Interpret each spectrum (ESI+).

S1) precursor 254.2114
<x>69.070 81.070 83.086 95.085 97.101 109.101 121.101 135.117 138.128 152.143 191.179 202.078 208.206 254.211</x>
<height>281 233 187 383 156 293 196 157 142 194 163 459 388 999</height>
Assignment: Composition C15H28NO2+; not identified further. Estimated probability 0.97. Retention 563 s.
Assigned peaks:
  69.070: C5H9+
  81.070: C6H9+
  83.086: C6H11+
  95.085: C7H11+
  97.101: C7H13+
  109.101: C8H13+
  135.117: C10H15+
  138.128: C9H16N+
  152.143: C10H18N+
  191.179: C14H23+ loss of CH5NO2
  208.206: C14H26N+ loss of CH2O2
  254.211: precursor

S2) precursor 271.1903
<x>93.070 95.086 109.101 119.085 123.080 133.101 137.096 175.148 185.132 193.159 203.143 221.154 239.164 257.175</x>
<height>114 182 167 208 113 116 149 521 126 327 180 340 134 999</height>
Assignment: Tentatively the lipid FA 14:2;O2 methyl ester (C15H26O4, [M+H]+). Estimated probability 0.55. Retention 564 s.
Assigned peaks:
  93.070: C7H9+
  95.086: C7H11+
  109.101: C8H13+
  119.085: C9H11+
  133.101: C10H13+
  175.148: C13H19+ loss of C2H8O4
  185.132: C14H17+ loss of CH10O4
  193.159: C13H21O+ loss of C2H6O3
  203.143: C14H19O+ loss of CH8O3
  221.154: C14H21O2+ loss of CH6O2
  239.164: C14H23O3+ loss of CH4O
  257.175: C14H25O4+ loss of CH2

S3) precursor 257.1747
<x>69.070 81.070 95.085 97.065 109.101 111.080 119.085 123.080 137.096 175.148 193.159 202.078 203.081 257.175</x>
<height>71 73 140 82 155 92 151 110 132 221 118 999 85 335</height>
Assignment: Ion C14H25O4+, likely [M+H]+ of C14H24O4; structure open. Estimated probability 0.94. Retention 564 s.
Assigned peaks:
  69.070: C5H9+
  81.070: C6H9+
  95.085: C7H11+
  97.065: C6H9O+
  109.101: C8H13+
  111.080: C7H11O+
  119.085: C9H11+
  175.148: C13H19+ loss of CH6O4
  193.159: C13H21O+ loss of CH2O2 + H2O
  257.175: precursor

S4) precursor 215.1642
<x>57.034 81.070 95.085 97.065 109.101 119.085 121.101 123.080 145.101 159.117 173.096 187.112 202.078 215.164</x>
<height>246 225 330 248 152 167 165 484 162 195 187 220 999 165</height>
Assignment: Ion C12H23O3+, likely [M+H]+ of C12H22O3; structure open. Retention 565 s.

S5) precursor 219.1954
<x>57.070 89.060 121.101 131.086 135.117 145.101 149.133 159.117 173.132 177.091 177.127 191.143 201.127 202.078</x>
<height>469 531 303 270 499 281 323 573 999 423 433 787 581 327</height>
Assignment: Tentative composition C12H27O3+. This spectrum alone may not be enough to confirm it. Some main peaks are unassigned, so the spectrum may be mixed. Retention 565 s.

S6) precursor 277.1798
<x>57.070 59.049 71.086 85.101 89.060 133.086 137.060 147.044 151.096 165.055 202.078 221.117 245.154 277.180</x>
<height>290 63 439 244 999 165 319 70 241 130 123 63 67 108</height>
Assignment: Ion C17H25O3+, likely [M+H]+ of C17H24O3; structure open. Estimated probability 0.84. Retention 567 s.
Assigned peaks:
  57.070: C4H9+
  59.049: C3H7O+
  71.086: C5H11+
  85.101: C6H13+
  137.060: C8H9O2+
  147.044: C9H7O2+
  165.055: C9H9O3+
  221.117: C13H17O3+ loss of C4H8
  245.154: C16H21O2+ loss of CH4O
  277.180: precursor

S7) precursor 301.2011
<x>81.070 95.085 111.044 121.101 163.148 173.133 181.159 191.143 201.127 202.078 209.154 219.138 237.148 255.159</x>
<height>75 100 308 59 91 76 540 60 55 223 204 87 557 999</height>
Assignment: Ion C16H29O5+, likely [M+H]+ of C16H28O5; structure open. Estimated probability 0.88. Retention 569 s.
Assigned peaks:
  81.070: C6H9+
  95.085: C7H11+
  111.044: C6H7O2+
  163.148: C12H19+
  173.133: C13H17+
  181.159: C12H21O+
  191.143: C13H19O+
  201.127: C14H17O+
  209.154: C13H21O2+ loss of C3H8O3
  219.138: C14H19O2+ loss of C2H10O3
  237.148: C14H21O3+ loss of C2H8O2
  255.159: C14H23O4+ loss of C2H6O

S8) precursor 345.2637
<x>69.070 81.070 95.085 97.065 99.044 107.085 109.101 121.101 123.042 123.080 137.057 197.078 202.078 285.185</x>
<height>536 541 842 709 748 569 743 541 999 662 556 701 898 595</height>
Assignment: Ion C19H37O5+, likely [M+H]+ of C19H36O5; structure open. Estimated probability 0.90. Retention 574 s.
Assigned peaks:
  69.070: C5H9+
  81.070: C6H9+
  95.085: C7H11+
  97.065: C6H9O+
  99.044: C5H7O2+
  107.085: C8H11+
  109.101: C8H13+

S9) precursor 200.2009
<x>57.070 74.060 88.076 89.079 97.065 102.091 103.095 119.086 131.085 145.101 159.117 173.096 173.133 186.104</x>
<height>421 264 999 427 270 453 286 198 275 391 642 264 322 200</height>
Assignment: Ion C12H26NO+, likely [M+H]+ of C12H25NO; structure open. Some main peaks are unassigned, so the spectrum may be mixed. Retention 575 s.

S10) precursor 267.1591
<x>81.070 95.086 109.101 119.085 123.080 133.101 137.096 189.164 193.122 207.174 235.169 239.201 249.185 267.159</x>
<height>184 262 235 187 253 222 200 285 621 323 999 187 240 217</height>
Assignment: Ion C15H23O4+, likely [M+H]+ of C15H22O4; structure open. Estimated probability 0.97. Retention 577 s.
Assigned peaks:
  81.070: C6H9+
  95.086: C7H11+
  109.101: C8H13+
  119.085: C9H11+
  133.101: C10H13+
  189.164: C14H21+ loss of CH2O4
  193.122: C12H17O2+ loss of C3H6O2
  267.159: precursor

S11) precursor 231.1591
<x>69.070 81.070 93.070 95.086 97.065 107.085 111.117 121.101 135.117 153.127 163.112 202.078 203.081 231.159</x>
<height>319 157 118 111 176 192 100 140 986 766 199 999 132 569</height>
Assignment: Composition C12H23O4+; not identified further. Estimated probability 1.00. Retention 579 s.
Assigned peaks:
  69.070: C5H9+
  81.070: C6H9+
  93.070: C7H9+
  95.086: C7H11+
  97.065: C6H9O+
  107.085: C8H11+
  111.117: C8H15+
  135.117: C10H15+ loss of C2H8O4
  153.127: C10H17O+ loss of C2H6O3
  163.112: C11H15O+ loss of CH8O3
  231.159: precursor

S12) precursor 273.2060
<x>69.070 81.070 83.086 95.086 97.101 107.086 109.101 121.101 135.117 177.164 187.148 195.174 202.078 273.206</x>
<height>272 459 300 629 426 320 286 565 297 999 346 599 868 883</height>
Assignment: Tentatively 14-methoxy-14-oxotetradecanoic acid, COC(=O)CCCCCCCCCCCCC(=O)O or a related isomer (C15H28O4, [M+H]+). Estimated probability 0.51. Retention 581 s.
Chance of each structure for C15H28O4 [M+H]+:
  14-methoxy-14-oxotetradecanoic acid, COC(=O)CCCCCCCCCCCCC(=O)O (0.18)
  Pentadecanedioic acid, O=C(O)CCCCCCCCCCCCCC(=O)O (0.04)
  other (0.78)
Assigned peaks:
  69.070: C5H9+
  81.070: C6H9+
  83.086: C6H11+
  95.086: C7H11+
  97.101: C7H13+
  107.086: C8H11+
  109.101: C8H13+
  135.117: C10H15+
  177.164: C13H21+ loss of C2H8O4
  187.148: C14H19+ loss of CH10O4
  195.174: C13H23O+ loss of C2H6O3
  273.206: precursor

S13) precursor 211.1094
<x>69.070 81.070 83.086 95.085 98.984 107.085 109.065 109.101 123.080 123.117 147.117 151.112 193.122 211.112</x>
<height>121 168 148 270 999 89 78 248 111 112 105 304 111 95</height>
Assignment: Ion C8H20O4P+, likely [M+H]+ of C8H19O4P; structure open. Likely class: Organic phosphoric acids and derivatives. Estimated probability 0.75. Retention 586 s.
Chance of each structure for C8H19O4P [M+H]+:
  Di-n-butyl phosphate, CCCCOP(=O)(O)OCCCC (0.36)
  other (0.64)
Assigned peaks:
  69.070: C5H9+
  81.070: C6H9+
  83.086: C6H11+
  95.085: C7H11+
  98.984: H4O4P+
  107.085: C8H11+
  109.065: C7H9O+
  109.101: C8H13+
  211.112: precursor

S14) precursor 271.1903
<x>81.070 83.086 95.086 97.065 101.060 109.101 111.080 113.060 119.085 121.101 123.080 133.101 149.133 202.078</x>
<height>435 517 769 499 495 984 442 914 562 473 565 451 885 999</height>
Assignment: Ion C15H27O4+, likely [M+H]+ of C15H26O4; structure open. Estimated probability 0.96. Retention 587 s.
Assigned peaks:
  81.070: C6H9+
  83.086: C6H11+
  95.086: C7H11+
  97.065: C6H9O+
  101.060: C5H9O2+
  109.101: C8H13+
  111.080: C7H11O+
  113.060: C6H9O2+
  119.085: C9H11+
  133.101: C10H13+
  149.133: C11H17+

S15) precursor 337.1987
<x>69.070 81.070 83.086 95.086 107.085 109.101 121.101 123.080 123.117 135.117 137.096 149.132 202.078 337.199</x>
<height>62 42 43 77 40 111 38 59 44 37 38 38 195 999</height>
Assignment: Tentative composition C17H30NaO5+. Estimated probability 0.64. Retention 590 s.
Assigned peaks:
  69.070: C5H9+
  81.070: C6H9+
  83.086: C6H11+
  95.086: C7H11+
  107.085: C8H11+
  109.101: C8H13+
  123.117: C9H15+
  135.117: C10H15+
  149.132: C11H17+
  337.199: precursor

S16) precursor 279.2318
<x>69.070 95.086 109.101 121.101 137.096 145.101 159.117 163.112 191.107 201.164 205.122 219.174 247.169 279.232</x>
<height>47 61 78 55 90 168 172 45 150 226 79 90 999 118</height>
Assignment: Composition C18H31O2+; not identified further. Some main peaks are unassigned, so the spectrum may be mixed. Retention 593 s.

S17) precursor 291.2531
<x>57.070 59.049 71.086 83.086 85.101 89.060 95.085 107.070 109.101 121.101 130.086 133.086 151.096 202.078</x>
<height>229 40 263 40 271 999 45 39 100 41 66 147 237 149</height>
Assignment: Tentatively 2-[2-(2-decoxyethoxy)ethoxy]ethanol, CCCCCCCCCCOCCOCCOCCO or a related isomer (C16H34O4, [M+H]+). Estimated probability 0.51. Retention 596 s.
Chance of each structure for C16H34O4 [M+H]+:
  2-[2-(2-decoxyethoxy)ethoxy]ethanol, CCCCCCCCCCOCCOCCOCCO (0.51)
  2-[2-(2-decan-2-yloxyethoxy)ethoxy]ethanol, CCCCCCCCC(C)OCCOCCOCCO (0.04)
  other (0.45)
Assigned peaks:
  57.070: C4H9+
  59.049: C3H7O+
  71.086: C5H11+
  83.086: C6H11+
  85.101: C6H13+
  95.085: C7H11+
  109.101: C8H13+
  151.096: C6H15O4+

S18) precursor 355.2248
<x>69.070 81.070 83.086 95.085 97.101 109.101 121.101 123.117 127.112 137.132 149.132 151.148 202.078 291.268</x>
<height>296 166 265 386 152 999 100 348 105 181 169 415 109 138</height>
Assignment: Ion C16H36O6P+, likely [M+H]+ of C16H35O6P; structure open. Estimated probability 0.74. Retention 596 s.
Chance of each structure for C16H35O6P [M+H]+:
  CCCCOCCOP(=O)(OCCCC)OCCOCCCC (in silico) (0.21)
  other (0.79)
Assigned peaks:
  69.070: C5H9+
  81.070: C6H9+
  83.086: C6H11+
  95.085: C7H11+
  97.101: C7H13+
  109.101: C8H13+
  123.117: C9H15+
  127.112: C8H15O+
  137.132: C10H17+
  149.132: C11H17+
  151.148: C11H19+

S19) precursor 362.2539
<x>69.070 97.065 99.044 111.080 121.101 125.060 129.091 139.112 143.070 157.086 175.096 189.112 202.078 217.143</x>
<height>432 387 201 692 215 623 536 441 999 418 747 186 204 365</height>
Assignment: Ion C18H36NO6+, likely [M+NH4]+ of C18H32O6; structure open. Estimated probability 0.78. Retention 596 s.
Assigned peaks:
  69.070: C5H9+
  97.065: C6H9O+
  99.044: C5H7O2+
  111.080: C7H11O+
  125.060: C7H9O2+
  129.091: C7H13O2+
  139.112: C9H15O+
  143.070: C7H11O3+
  157.086: C8H13O3+
  175.096: C8H15O4+
  189.112: C9H17O4+
  217.143: C11H21O4+

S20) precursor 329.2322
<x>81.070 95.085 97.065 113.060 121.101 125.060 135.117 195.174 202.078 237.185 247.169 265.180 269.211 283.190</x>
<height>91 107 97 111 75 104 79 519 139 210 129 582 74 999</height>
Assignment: Ion C18H33O5+, likely [M+H]+ of C18H32O5; structure open. Estimated probability 0.89. Retention 598 s.
Assigned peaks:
  81.070: C6H9+
  95.085: C7H11+
  97.065: C6H9O+
  113.060: C6H9O2+
  125.060: C7H9O2+
  135.117: C10H15+
  195.174: C13H23O+
  237.185: C15H25O2+ loss of C3H8O3
  247.169: C16H23O2+ loss of C2H10O3
  265.180: C16H25O3+ loss of C2H8O2
  269.211: C16H29O3+ loss of C2H4O2
  283.190: C16H27O4+ loss of C2H6O

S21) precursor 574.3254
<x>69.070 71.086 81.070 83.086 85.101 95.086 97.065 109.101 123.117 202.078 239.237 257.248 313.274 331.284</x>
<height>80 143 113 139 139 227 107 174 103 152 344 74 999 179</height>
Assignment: Tentatively the lipid SQMG 16:0 (C25H48O11S, [M+NH4]+). Estimated probability 0.57. Retention 599 s.
Assigned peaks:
  69.070: C5H9+
  71.086: C5H11+
  81.070: C6H9+
  83.086: C6H11+
  85.101: C6H13+
  95.086: C7H11+
  97.065: C6H9O+
  109.101: C8H13+
  123.117: C9H15+
  239.237: C16H31O+
  257.248: C16H33O2+
  313.274: C19H37O3+
  331.284: C19H39O4+

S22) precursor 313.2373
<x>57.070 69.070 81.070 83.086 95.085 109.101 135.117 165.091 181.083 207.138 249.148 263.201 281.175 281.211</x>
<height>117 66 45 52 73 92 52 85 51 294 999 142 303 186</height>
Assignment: Composition C18H33O4+; not identified further. Another ion of the same compound would help confirm this. Some main peaks are unassigned, so the spectrum may be mixed. Retention 599 s.

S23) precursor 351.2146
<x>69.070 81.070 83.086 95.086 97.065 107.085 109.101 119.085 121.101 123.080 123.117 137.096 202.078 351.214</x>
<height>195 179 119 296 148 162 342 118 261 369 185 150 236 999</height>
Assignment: Ion C18H32NaO5+, likely [M+Na]+ of C18H32O5; structure open. Another ion of the same compound would help confirm this. Estimated probability 0.87. Retention 600 s.
Assigned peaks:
  69.070: C5H9+
  81.070: C6H9+
  83.086: C6H11+
  95.086: C7H11+
  97.065: C6H9O+
  107.085: C8H11+
  109.101: C8H13+
  119.085: C9H11+
  123.117: C9H15+
  351.214: precursor

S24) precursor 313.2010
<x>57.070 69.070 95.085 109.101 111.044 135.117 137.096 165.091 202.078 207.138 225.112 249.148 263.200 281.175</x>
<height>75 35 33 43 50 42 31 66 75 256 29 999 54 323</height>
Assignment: Ion C17H29O5+, likely [M+H]+ of C17H28O5; structure open. Estimated probability 0.85. Retention 600 s.
Assigned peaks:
  57.070: C4H9+
  109.101: C8H13+
  111.044: C6H7O2+
  135.117: C10H15+
  165.091: C10H13O2+
  207.138: C13H19O2+
  249.148: C15H21O3+ loss of C2H8O2
  281.175: C16H25O4+ loss of CH4O

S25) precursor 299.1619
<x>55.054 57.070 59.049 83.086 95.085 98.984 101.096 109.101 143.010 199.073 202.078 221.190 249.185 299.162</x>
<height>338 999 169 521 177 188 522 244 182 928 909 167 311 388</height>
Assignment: Tentatively Bis(2-butoxyethyl) hydrogen phosphate, CCCCOCCOP(=O)(O)OCCOCCCC (C12H27O6P, [M+H]+). Likely class: Organic phosphoric acids and derivatives. Estimated probability 0.68. Retention 601 s.
Chance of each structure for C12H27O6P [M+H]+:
  Bis(2-butoxyethyl) hydrogen phosphate, CCCCOCCOP(=O)(O)OCCOCCCC (0.68)
  bis[2-(2-methylpropoxy)ethyl] hydrogen phosphate, CC(C)COCCOP(=O)(O)OCCOCC(C)C (0.03)
  other (0.29)
Assigned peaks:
  55.054: C4H7+
  57.070: C4H9+
  59.049: C3H7O+
  83.086: C6H11+
  95.085: C7H11+
  98.984: H4O4P+
  101.096: C6H13O+
  109.101: C8H13+
  143.010: C2H8O5P+
  199.073: C6H16O5P+
  299.162: precursor

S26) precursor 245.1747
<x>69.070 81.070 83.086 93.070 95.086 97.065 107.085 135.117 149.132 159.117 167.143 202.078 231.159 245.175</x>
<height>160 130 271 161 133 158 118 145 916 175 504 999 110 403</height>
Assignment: Ion C13H25O4+, likely [M+H]+ of C13H24O4; structure open. Estimated probability 0.94. Retention 602 s.
Chance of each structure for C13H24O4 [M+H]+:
  12-methoxy-12-oxododecanoic acid, COC(=O)CCCCCCCCCCC(=O)O (0.08)
  Brassylic acid, O=C(O)CCCCCCCCCCCC(=O)O (0.03)
  other (0.89)
Assigned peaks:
  69.070: C5H9+
  81.070: C6H9+
  83.086: C6H11+
  93.070: C7H9+
  95.086: C7H11+
  97.065: C6H9O+
  107.085: C8H11+
  135.117: C10H15+
  149.132: C11H17+ loss of C2H8O4
  159.117: C12H15+ loss of CH10O4
  167.143: C11H19O+ loss of C2H6O3
  231.159: C12H23O4+ loss of CH2
  245.175: precursor

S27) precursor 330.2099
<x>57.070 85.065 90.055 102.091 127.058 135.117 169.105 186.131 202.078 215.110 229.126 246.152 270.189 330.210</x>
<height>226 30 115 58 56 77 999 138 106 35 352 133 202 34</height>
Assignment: Ion C17H32NO3S+, likely [M+H]+ of C17H31NO3S; structure open. Estimated probability 0.90. Retention 603 s.
Assigned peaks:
  57.070: C4H9+
  90.055: C3H8NO2+
  102.091: C5H12NO+
  127.058: C7H11S+
  135.117: C10H15+
  169.105: C10H17S+
  186.131: C10H20NS+
  229.126: C12H21O2S+
  246.152: C12H24NO2S+ loss of C5H8O
  270.189: C15H28NOS+ loss of C2H4O2
  330.210: precursor

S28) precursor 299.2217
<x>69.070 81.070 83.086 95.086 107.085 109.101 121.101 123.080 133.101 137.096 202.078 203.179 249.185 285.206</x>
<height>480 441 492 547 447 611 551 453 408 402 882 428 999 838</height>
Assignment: Tentatively the lipid FA 16:2;O2 methyl ester (C17H30O4, [M+H]+). Estimated probability 0.53. Retention 606 s.
Assigned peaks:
  69.070: C5H9+
  81.070: C6H9+
  83.086: C6H11+
  95.086: C7H11+
  107.085: C8H11+
  109.101: C8H13+
  133.101: C10H13+
  203.179: C15H23+ loss of C2H8O4
  249.185: C16H25O2+ loss of CH6O2
  285.206: C16H29O4+ loss of CH2

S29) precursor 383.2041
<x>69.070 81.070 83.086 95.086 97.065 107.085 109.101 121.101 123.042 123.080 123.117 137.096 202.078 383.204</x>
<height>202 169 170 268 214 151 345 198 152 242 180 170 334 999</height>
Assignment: Tentatively Tributyl citrate, CCCCOC(=O)CC(O)(CC(=O)OCCCC)C(=O)OCCCC or a related isomer (C18H32O7, [M+Na]+). Another ion of the same compound would help confirm this. Estimated probability 0.61. Retention 611 s.
Assigned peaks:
  69.070: C5H9+
  81.070: C6H9+
  83.086: C6H11+
  95.086: C7H11+
  97.065: C6H9O+
  107.085: C8H11+
  109.101: C8H13+
  123.042: C5H8NaO2+
  123.117: C9H15+
  383.204: precursor

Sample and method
MS platform: Orbitrap Exploris 120
Preparation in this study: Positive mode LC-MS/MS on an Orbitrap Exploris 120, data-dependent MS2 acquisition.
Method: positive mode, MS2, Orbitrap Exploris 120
Material: marine dissolved organic matter
Study: DOM Interlab LCMS Study - Lab 19
Keywords: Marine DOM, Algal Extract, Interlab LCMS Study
